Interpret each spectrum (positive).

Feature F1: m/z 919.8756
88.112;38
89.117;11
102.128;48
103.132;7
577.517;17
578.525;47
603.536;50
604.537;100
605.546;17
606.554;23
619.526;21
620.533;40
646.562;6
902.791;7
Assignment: Small ions: 102.128 C6H16N+, 88.112 C5H14N+. tR 10.2 min.

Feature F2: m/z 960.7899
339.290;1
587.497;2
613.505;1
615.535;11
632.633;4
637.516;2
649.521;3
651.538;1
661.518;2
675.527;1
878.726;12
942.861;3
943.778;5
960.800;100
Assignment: Best ion formula, uncertain: C62H104NO6+. The selected precursor is its M+2 isotope peak. tR 10.2 min.

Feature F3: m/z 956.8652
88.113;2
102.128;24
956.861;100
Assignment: Best ion formula, uncertain: C61H114NO6+. Likely class: Glycerolipids. This scan alone may not settle the call. tR 10.3 min.

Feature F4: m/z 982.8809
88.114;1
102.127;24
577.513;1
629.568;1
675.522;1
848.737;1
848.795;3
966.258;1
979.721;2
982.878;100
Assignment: Best ion formula, uncertain: C63H116NO6+. This scan alone may not settle the call. tR 10.3 min.
Peak assignments: 982.878: C63H116NO6+ (precursor); 848.795: C58H104O3+•; 629.568: C38H77O6+

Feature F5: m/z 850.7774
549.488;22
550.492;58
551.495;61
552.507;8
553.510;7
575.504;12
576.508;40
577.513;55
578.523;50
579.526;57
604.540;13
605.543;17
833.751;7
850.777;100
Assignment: The ion is C53H102NO6+. The selected precursor is its M+2 isotope peak. tR 10.4 min.

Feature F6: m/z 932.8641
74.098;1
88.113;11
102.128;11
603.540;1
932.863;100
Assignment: Best ion formula, uncertain: C59H114NO6+. The call may need more than this one scan. tR 10.4 min.

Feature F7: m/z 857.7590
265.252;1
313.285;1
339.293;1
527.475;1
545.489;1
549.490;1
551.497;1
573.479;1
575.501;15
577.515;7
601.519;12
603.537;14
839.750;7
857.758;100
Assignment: Best ion formula, uncertain: C55H101O6+. tR 10.4 min.
Peak assignments: 857.758: C55H101O6+ (precursor); 839.750: C55H99O5+ (loss of H2O); 603.537: C39H71O4+; 601.519: C39H69O4+; 575.501: C37H67O4+; 549.490: C35H65O4+; 265.252: C18H33O+

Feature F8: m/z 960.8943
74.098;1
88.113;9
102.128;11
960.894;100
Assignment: Best ion formula, uncertain: C61H118NO6+. This scan alone may not settle the call. tR 10.6 min.

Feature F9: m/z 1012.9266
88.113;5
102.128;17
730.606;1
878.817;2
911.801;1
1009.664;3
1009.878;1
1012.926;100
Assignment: Best ion formula, uncertain: C65H122NO6+. Likely class: Glycerolipids. This scan alone may not settle the call. tR 10.8 min.
Peak assignments: 1012.926: C65H122NO6+ (precursor); 878.817: C55H108NO6+

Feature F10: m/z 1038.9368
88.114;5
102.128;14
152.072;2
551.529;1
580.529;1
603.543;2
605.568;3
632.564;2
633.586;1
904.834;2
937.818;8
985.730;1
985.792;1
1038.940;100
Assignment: Best ion formula, uncertain: C67H124NO6+. This scan alone may not settle the call. tR 10.8 min.
Peak assignments: 1038.940: C67H124NO6+ (precursor); 937.818: C61H109O6+; 904.834: C57H110NO6+; 633.586: C44H75NO+•; 632.564: C40H74NO4+; 605.568: C43H73O+; 580.529: C36H70NO4+

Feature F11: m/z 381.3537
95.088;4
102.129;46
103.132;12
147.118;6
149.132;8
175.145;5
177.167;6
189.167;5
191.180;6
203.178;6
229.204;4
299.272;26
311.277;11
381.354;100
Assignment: Small ions: 149.132 C11H17+. tR 10.8 min.

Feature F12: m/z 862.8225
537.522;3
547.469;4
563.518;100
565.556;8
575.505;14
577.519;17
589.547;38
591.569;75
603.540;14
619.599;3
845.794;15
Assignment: The ion is C55H108NO5+. tR 11.0 min.

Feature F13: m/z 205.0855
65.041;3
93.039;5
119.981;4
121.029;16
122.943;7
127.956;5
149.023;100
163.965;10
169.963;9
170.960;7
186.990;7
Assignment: [M+H-H2O]+ of C12H14O4; probably Monobutyl phthalate, CCCCOC(=O)c1ccccc1C(=O)O or a near isomer. Likely class: Benzene and substituted derivatives. tR 11.1 min.
Structure candidates for C12H14O4 [M+H-H2O]+, most likely first: 0.39 Monobutyl phthalate, CCCCOC(=O)c1ccccc1C(=O)O; 0.61 other
Peak assignments: 149.023: C8H5O3+ (loss of C4H8); 121.029: C7H5O2+ (loss of C5H8O)

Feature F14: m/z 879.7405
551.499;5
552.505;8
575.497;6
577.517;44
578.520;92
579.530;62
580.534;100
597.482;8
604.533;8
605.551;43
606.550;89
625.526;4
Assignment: Best ion formula, uncertain: C55H100NaO6+. Another ion of the same compound would help confirm this. tR 11.2 min.

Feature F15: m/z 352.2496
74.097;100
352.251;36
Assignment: The ion is C20H34NO4+. This scan alone may not settle the call. tR 11.2 min.
Peak assignments: 352.251: C20H34NO4+ (precursor); 74.097: C4H12N+

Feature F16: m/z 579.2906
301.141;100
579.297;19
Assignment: Best ion formula, uncertain: C32H44NaO8+. This scan alone may not settle the call. tR 11.2 min.
Peak assignments: 579.297: C32H44NaO8+ (precursor); 301.141: C16H22NaO4+

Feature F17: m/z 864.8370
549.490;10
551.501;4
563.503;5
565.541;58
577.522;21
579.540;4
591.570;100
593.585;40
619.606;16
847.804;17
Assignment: Best ion formula, uncertain: C55H110NO5+. tR 11.2 min.
Peak assignments: 593.585: C39H77O3+; 591.570: C39H75O3+; 551.501: C35H67O4+

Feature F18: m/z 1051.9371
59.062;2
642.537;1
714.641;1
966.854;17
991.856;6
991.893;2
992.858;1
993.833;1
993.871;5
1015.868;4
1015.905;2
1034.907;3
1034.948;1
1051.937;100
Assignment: Best ion formula, uncertain: C67H123N2O6+. Another ion of the same compound would help confirm this. tR 11.2 min.
Peak assignments: 1051.937: C67H123N2O6+ (precursor); 1034.907: C67H120NO6+ (loss of NH3); 993.871: C64H115NO6+•; 991.893: C65H117NO5+•; 991.856: C64H113NO6+•; 966.854: C62H112NO6+ (loss of C5H11N); 714.641: C46H84NO4+

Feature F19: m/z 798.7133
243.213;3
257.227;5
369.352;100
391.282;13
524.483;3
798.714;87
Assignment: Best ion formula, uncertain: C55H92NO2+. Another ion of the same compound would help confirm this. tR 11.2 min.
Peak assignments: 798.714: C55H92NO2+ (precursor); 369.352: C27H45+; 257.227: C19H29+

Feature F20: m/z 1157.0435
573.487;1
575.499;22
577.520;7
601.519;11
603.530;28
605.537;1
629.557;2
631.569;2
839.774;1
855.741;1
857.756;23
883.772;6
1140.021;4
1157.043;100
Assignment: Ion C73H138NO8+, likely [M+NH4]+ of C73H134O8; structure open. tR 11.3 min.

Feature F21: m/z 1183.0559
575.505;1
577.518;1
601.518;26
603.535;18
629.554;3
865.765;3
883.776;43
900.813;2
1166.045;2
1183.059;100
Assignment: Ion C75H140NO8+, likely [M+NH4]+ of C75H136O8; structure open. tR 11.3 min.

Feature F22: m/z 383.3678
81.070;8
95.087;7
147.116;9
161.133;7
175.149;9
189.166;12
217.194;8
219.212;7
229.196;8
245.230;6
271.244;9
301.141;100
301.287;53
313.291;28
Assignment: Small ions: 147.116 C11H15+, 81.070 C6H9+. tR 11.4 min.

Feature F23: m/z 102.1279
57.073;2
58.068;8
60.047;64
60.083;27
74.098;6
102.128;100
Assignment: Best ion formula, uncertain: C6H16N+. Possibly formed in the source. tR 11.5 min.

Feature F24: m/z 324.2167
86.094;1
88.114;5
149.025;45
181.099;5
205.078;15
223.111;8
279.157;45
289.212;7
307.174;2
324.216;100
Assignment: Best ion formula, uncertain: C18H30NO4+. This scan alone may not settle the call. tR 11.5 min.

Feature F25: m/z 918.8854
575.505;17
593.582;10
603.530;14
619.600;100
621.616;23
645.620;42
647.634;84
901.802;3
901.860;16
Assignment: Best ion formula, uncertain: C59H116NO5+. tR 11.5 min.
Peak assignments: 901.860: C59H113O5+ (loss of NH3); 647.634: C43H83O3+; 645.620: C43H81O3+; 621.616: C41H81O3+; 619.600: C41H79O3+

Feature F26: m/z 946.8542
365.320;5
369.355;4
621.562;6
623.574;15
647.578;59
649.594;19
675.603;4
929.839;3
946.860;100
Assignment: Best ion formula, uncertain: C63H112NO4+. tR 11.6 min.
Structure candidates for C63H108O4 [M+NH4]+, most likely first: 0.15 CCCCCC=CCC=CCCCCCCCC(=O)OC(CC=CCCCCCCCC(=O)OC1CCC2(C)C(=CCC3C2CCC2(C)C(C(C)CCCC(C)C)CCC32)C1)CCCCCC (in silico); 0.85 other
Peak assignments: 946.860: C63H112NO4+ (precursor); 649.594: C45H77O2+; 647.578: C45H75O2+; 623.574: C43H75O2+; 621.562: C43H73O2+; 365.320: C27H41+

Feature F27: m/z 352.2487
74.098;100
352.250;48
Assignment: The ion is C20H34NO4+. This scan alone may not settle the call. tR 11.6 min.

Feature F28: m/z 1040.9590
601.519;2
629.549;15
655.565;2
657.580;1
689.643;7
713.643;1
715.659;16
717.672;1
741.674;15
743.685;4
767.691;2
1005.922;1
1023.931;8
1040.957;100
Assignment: Ion C67H126NO6+, likely [M+NH4]+ of C67H122O6; structure open. tR 11.6 min.
Peak assignments: 1040.957: C67H126NO6+ (precursor); 1023.931: C67H123O6+ (loss of NH3); 1005.922: C67H121O5+ (loss of H2O + NH3); 767.691: C51H91O4+; 741.674: C49H89O4+; 717.672: C47H89O4+; 715.659: C47H87O4+; 713.643: C47H85O4+; 689.643: C45H85O4+; 657.580: C43H77O4+; 655.565: C43H75O4+; 629.549: C41H73O4+; 601.519: C39H69O4+

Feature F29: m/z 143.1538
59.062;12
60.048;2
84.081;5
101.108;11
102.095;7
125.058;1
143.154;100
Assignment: Best ion formula, uncertain: C8H19N2+. The call may need more than this one scan. tR 11.7 min.

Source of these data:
Run details: run type: pooled QC; method: positive mode QTOF
Project: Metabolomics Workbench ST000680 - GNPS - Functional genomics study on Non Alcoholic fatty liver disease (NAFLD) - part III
Keywords: Metabolomics Workbench, ST000680, MS analysis
Repository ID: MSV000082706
